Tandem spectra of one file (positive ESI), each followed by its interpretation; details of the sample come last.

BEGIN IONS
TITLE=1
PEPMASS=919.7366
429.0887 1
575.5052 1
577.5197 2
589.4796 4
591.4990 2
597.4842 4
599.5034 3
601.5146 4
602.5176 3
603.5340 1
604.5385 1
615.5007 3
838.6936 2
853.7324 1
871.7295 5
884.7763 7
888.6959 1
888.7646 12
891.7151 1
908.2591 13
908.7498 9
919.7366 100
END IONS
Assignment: Composition C57H100NaO7+; not identified further. This ion alone may not settle the call. RT = 9.3 min

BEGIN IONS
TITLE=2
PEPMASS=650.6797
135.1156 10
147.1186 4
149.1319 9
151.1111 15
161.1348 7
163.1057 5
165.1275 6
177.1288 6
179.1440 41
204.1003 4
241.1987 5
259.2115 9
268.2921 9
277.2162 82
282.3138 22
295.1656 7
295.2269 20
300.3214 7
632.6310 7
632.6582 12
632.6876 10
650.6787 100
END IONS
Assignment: Tentative formulas, best first: C43H88NO2+ (43% of fragment height). Assuming C43H88NO2+: fragment formulas: 282.3138 C19H40N+, 179.1440 C12H19O+, 151.1111 C10H15O+. RT = 9.4 min

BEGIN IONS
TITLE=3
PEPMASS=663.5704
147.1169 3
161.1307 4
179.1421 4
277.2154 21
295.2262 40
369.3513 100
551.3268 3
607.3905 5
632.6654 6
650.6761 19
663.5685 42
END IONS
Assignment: Fragment formulas: 369.3513 C27H45+, 295.2262 C18H31O3+, 277.2154 C18H29O2+. C45H75O3+; most likely C45H74O3 as [M+H]+. No structure assigned. Class: Steroids and steroid derivatives. Confidence 0.98. RT = 9.4 min.
Ranked candidates for C45H74O3 [M+H]+: CCCCCc1oc(CCCCCCC(=O)OC2CCC3(C)C(=CCC4C3CCC3(C)C(C(C)CCCC(C)C)CCC43)C2)c(C)c1C (0.14); something else (0.86)

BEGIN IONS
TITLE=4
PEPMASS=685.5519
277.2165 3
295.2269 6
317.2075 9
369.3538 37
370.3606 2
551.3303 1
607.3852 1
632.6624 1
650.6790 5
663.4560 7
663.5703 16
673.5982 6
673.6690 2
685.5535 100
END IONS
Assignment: Composition C45H74NaO3+; not identified further. This ion alone may not settle the call. RT = 9.4 min

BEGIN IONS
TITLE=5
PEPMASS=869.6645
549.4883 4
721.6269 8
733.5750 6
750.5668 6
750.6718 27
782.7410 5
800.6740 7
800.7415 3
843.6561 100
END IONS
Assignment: Composition C55H90NaO6+; not identified further. This ion alone may not settle the call. RT = 9.4 min

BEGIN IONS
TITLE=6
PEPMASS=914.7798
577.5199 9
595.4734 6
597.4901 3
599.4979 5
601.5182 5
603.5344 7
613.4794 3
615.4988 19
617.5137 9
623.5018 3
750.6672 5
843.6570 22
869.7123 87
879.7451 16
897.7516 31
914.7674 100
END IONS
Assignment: Precursor loses NH3 to 897.7516. Composition C55H105NNaO7+; not identified further. This ion alone may not settle the call. RT = 9.4 min

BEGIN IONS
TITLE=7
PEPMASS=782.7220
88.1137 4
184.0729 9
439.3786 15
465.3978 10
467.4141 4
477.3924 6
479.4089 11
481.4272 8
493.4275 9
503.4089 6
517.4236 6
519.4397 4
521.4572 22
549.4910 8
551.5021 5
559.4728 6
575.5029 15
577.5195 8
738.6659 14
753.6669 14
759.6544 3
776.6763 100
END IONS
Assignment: Composition C48H96NO6+; not identified further. A better scan would help confirm this. Much of the strong signal is not assigned to this ion. RT = 9.5 min

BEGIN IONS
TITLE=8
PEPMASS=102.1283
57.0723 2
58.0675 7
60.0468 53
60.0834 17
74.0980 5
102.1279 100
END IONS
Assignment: Ion formula probably C6H16N+. RT = 9.5 min

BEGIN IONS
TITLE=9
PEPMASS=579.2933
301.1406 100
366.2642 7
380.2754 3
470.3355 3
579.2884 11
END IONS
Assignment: Ion formula probably C32H44NaO8+. Confidence 0.88. RT = 9.5 min

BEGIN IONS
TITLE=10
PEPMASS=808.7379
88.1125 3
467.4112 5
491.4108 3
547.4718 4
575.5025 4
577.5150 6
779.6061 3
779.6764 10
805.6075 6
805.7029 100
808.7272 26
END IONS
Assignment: Ion formula probably C50H98NO6+. A better scan would help confirm this. Much of the strong signal is not assigned to this ion. RT = 9.5 min

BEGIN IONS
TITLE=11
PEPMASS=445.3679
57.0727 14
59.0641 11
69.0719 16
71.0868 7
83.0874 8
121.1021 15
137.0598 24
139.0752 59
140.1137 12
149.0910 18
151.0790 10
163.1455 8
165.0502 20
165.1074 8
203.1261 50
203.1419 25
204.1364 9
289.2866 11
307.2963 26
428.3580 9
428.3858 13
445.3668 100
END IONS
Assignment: Fragments: 203.1419 C14H19O+, 139.0752 C8H11O2+, 137.0598 C8H9O2+. Ion formula probably C29H49O3+. RT = 9.5 min

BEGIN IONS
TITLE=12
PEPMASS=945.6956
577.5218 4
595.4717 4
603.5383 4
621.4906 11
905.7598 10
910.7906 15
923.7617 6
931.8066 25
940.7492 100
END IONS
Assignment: Ion formula probably C61H94NaO6+. This ion alone may not settle the call. Much of the strong signal is not assigned to this ion. RT = 9.6 min

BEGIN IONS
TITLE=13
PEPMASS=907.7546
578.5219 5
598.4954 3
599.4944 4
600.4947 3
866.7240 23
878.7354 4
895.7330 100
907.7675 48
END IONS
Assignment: Ion formula probably C57H99N2O6+. This ion alone may not settle the call. Much of the strong signal is not assigned to this ion. RT = 9.6 min

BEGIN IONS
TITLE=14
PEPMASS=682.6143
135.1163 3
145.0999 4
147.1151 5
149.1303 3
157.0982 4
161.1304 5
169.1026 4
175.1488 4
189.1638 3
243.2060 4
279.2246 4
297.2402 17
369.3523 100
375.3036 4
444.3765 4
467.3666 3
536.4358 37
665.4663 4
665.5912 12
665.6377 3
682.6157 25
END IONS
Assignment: Lipid CE 18:2;O (C45H76O3, [M+NH4]+); chains and positions are not fixed. A better scan would help confirm this. Confidence 0.90. RT = 9.6 min

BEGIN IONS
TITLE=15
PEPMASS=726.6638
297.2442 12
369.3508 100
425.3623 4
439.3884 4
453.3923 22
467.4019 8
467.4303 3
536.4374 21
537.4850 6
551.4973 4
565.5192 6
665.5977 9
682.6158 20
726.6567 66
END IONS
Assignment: Ion formula probably C44H88NO6+. RT = 9.6 min

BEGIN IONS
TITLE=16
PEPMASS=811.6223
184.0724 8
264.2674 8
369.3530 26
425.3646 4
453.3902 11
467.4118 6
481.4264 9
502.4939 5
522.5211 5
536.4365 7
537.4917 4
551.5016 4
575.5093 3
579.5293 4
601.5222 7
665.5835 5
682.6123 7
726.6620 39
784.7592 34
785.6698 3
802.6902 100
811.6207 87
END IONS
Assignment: Ion formula probably C49H88KO6+. This ion alone may not settle the call. Much of the strong signal is not assigned to this ion. RT = 9.6 min

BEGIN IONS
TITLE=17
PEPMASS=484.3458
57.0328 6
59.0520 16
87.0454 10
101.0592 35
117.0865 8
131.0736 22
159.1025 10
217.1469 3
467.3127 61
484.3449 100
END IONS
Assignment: By mass alone: 57.0328 C3H5O+. Tentative formulas, best first: C30H46NO4+ (63% of fragment height). RT = 9.7 min

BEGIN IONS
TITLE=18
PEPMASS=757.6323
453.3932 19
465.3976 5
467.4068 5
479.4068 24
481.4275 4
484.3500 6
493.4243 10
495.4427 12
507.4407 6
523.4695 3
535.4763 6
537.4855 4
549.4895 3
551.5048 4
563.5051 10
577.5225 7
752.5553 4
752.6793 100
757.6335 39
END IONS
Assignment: Fragments: 563.5051 C36H67O4+, 551.5048 C35H67O4+, 495.4427 C31H59O4+, 481.4275 C30H57O4+. Ion formula probably C46H86NaO6+. Much of the strong signal is not assigned to this ion. RT = 9.7 min

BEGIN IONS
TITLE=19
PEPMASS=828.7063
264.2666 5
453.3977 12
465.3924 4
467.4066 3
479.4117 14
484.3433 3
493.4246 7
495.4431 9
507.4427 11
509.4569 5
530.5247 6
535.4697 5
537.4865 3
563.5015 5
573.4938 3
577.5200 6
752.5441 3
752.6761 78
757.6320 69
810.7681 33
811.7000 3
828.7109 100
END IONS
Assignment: Fragments: 757.6320 C48H85O6+, 752.6761 C46H90NO6+, 493.4246 C31H57O4+. Ion formula probably C52H94NO6+. Confidence 0.58. RT = 9.7 min

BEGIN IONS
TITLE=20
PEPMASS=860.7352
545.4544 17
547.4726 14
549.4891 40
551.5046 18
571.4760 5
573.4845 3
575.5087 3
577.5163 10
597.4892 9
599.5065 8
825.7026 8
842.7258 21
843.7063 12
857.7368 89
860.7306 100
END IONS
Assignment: Precursor loses NH3 to 843.7063, H2O to 842.7258. Fragment formulas: 842.7258 C53H96NO6+, 551.5046 C35H67O4+, 549.4891 C35H65O4+, 545.4544 C35H61O4+. Ion formula probably C53H98NO7+. Confidence 0.67. RT = 9.7 min

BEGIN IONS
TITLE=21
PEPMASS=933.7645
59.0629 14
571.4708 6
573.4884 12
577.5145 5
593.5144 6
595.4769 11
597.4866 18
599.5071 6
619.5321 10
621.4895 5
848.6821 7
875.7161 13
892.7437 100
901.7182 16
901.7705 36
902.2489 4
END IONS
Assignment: Ion formula probably C59H101N2O6+. This ion alone may not settle the call. Confidence 0.74. RT = 9.7 min

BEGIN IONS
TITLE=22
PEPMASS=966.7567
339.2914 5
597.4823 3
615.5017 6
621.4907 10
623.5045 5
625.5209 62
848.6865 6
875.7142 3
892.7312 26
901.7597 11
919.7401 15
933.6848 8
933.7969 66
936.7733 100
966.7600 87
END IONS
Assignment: Ion formula probably C63H100NO6+. RT = 9.7 min

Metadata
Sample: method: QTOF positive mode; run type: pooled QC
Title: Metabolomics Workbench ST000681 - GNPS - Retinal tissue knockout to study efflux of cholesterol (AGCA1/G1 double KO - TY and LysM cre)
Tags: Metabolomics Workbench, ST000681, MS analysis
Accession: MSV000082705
